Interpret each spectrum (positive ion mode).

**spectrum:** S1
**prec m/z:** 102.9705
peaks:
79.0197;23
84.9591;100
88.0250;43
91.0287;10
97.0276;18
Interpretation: Reads as inorganic or metal-containing ion. This scan alone may not settle the call. Estimated probability 0.76. RT = 2.2 min

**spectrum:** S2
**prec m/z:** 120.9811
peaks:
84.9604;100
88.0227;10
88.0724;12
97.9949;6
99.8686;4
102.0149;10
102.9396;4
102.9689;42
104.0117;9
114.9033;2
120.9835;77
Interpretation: Reads as inorganic or metal-containing ion. This scan alone may not settle the call. Estimated probability 0.67. RT = 1.9 min

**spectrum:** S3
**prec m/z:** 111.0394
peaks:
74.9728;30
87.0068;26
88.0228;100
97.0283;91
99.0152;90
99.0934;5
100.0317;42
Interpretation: Not annotated. RT = 2.3 min

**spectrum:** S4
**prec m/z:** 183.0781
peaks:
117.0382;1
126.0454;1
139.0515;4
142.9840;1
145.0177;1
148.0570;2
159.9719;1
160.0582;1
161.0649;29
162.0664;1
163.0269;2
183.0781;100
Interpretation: Reads as inorganic or metal-containing ion. This scan alone may not settle the call. Estimated probability 0.76. RT = 2.3 min

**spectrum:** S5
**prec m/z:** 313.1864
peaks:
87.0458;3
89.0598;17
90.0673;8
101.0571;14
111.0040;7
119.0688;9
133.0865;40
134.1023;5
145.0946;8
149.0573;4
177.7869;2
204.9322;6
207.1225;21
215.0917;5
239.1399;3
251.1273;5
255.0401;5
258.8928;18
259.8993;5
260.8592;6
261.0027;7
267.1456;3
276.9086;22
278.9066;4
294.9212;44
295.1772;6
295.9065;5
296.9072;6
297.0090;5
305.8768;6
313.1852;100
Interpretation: Tentative composition C13H29O8+. RT = 2.0 min

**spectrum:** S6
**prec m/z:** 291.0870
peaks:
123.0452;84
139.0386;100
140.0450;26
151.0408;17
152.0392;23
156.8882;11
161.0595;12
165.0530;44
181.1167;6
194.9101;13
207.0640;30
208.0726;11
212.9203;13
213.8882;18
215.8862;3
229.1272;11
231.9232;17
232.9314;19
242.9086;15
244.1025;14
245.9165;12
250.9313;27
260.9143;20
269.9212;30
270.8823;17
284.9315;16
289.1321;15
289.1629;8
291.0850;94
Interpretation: Likely formula C15H14O6 ([M+H]+, ion C15H15O6+). RT = 2.1 min

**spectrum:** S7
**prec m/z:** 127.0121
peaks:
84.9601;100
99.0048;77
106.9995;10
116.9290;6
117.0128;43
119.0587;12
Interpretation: Reads as inorganic or metal-containing ion. This scan alone may not settle the call. Estimated probability 0.71. RT = 1.9 min

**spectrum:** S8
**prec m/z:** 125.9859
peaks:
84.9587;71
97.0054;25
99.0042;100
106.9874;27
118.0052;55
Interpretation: Tentative composition C3H6Cl2N+. This ion alone may not settle the call. Much of the strong signal is not assigned to this ion. RT = 2.0 min

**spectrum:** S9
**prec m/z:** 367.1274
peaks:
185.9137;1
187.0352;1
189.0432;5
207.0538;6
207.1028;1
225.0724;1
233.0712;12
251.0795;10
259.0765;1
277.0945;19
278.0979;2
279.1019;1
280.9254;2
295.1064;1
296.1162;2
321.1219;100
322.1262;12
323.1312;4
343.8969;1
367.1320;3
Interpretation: Losses from the precursor: CH2O2 to 321.1219. Tentative formulas, best first: C18H20N2NaO5+ (score 0.20, explains 85%). RT = 2.1 min

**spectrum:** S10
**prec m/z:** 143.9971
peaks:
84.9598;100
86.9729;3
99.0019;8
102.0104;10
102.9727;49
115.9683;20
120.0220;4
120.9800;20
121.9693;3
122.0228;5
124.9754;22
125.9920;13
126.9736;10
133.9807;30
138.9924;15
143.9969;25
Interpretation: Reads as inorganic or metal-containing ion. Estimated probability 0.80. RT = 1.9 min

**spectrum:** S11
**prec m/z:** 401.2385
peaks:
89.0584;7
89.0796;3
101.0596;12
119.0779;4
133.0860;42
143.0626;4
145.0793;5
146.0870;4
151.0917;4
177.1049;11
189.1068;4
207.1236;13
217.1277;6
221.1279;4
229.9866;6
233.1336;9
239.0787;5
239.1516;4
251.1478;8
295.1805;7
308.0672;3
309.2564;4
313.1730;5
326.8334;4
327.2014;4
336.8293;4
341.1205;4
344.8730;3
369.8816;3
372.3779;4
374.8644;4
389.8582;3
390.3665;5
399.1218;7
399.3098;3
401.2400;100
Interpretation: Likely formula C17H36O10 ([M+H]+, ion C17H37O10+). This scan alone may not settle the call. Estimated probability 0.91. RT = 2.4 min.
Fragment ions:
  m/z 401.2400 precursor
  m/z 327.2014 C14H31O8+ (loss of C3H6O2)
  m/z 251.1478 C11H23O6+
  m/z 239.1516 C10H23O6+
  m/z 207.1236 C9H19O5+
  m/z 133.0860 C6H13O3+
  m/z 101.0596 C5H9O2+
  m/z 89.0584 C4H9O2+

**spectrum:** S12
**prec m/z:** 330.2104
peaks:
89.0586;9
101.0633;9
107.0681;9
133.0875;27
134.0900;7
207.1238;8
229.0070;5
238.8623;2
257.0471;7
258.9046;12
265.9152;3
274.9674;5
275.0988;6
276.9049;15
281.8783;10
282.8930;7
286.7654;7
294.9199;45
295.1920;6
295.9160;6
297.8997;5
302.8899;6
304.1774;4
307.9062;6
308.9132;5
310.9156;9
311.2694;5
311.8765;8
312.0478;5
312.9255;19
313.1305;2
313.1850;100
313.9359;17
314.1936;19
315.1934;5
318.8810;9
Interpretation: Tentative composition C13H32NO8+. This ion alone may not settle the call. RT = 2.0 min

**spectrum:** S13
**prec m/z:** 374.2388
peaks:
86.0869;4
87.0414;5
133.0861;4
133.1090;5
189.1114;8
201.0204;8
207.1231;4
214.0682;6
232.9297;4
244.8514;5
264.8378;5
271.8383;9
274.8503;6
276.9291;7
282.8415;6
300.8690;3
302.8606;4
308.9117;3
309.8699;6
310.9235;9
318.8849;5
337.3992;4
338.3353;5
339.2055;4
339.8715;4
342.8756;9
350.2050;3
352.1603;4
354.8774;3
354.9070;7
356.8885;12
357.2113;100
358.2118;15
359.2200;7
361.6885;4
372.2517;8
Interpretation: Likely formula C15H32O9 ([M+NH4]+, ion C15H36NO9+). Class: Glycerolipids. This scan alone may not settle the call. Estimated probability 0.91. RT = 2.3 min.
Fragment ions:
  m/z 357.2113 C15H33O9+ (loss of NH3)
  m/z 339.2055 C15H31O8+ (loss of H2O + NH3)
  m/z 189.1114 C9H17O4+
Candidates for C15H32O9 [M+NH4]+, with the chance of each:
  OCCOCCOCCOCCOCC(O)COCCOCCO (in silico), p=0.05
  1,3-bis[2-[2-(2-hydroxyethoxy)ethoxy]ethoxy]propan-2-ol, OCCOCCOCCOCC(O)COCCOCCOCCO, p=0.05
  OCCOCCOCCOCCOCCOCC(O)COCCO (in silico), p=0.03
  not listed, p=0.87

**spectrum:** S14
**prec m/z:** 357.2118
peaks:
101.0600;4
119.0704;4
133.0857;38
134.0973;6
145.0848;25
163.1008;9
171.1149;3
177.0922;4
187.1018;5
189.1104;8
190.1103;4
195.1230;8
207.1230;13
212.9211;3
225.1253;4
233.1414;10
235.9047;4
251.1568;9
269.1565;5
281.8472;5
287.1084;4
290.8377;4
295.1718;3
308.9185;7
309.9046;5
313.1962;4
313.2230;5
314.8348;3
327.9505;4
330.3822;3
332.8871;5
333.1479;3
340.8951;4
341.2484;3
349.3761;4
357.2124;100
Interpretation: Likely formula C15H32O9 ([M+H]+, ion C15H33O9+). This scan alone may not settle the call. Estimated probability 0.72. RT = 2.2 min.
Fragment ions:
  m/z 357.2124 precursor
  m/z 207.1230 C9H19O5+
  m/z 195.1230 C8H19O5+
  m/z 189.1104 C9H17O4+
  m/z 177.0922 C11H13O2+
  m/z 145.0848 C7H13O3+
  m/z 133.0857 C6H13O3+
  m/z 119.0704 C5H11O3+
  m/z 101.0600 C5H9O2+
Candidates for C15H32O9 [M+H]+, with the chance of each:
  OCCOCCOCC(COCCOCCO)OCCOCCO, p=0.16
  1,3-bis[2-[2-(2-hydroxyethoxy)ethoxy]ethoxy]propan-2-ol, OCCOCCOCCOCC(O)COCCOCCOCCO, p=0.12
  OCCOCCOCC(COCCO)(COCCO)COCCO, p=0.07
  OCCOCCOCCOCCOCCOCCOCC(O)CO, p=0.03
  COC(O)COCCOCCOCCOCCOCCOCCO, p=0.03
  not listed, p=0.59

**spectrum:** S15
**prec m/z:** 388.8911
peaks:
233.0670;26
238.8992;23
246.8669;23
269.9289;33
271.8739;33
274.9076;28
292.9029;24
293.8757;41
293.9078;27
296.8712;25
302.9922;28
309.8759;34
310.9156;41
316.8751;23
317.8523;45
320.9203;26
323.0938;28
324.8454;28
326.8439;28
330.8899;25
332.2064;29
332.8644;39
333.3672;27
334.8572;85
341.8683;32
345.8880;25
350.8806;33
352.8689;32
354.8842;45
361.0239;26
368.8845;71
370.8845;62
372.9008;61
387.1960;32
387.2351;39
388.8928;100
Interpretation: Losses from the precursor: HF to 368.8845, 2 H2O to 352.8689, HNCO to 345.8880, 3 H2O to 334.8572. RT = 1.9 min

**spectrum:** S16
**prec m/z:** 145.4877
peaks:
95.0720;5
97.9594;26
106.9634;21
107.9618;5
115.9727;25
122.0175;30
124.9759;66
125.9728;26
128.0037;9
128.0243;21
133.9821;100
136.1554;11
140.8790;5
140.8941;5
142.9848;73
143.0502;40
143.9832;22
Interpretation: Reads as inorganic or metal-containing ion. Estimated probability 0.80. RT = 2.1 min

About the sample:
Source: Homo sapiens
Acquired on: maXis
Study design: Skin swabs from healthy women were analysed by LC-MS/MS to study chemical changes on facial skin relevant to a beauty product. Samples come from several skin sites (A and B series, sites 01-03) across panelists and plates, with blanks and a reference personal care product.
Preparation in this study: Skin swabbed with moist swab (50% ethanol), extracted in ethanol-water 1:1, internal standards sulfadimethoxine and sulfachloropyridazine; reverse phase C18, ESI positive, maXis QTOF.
Extract: ethanol-water 1:1
Method: C18 reverse phase, ESI positive, maXis
Material: facial skin swab
Clinical group: healthy
Study: Shiseido skin samples
Repository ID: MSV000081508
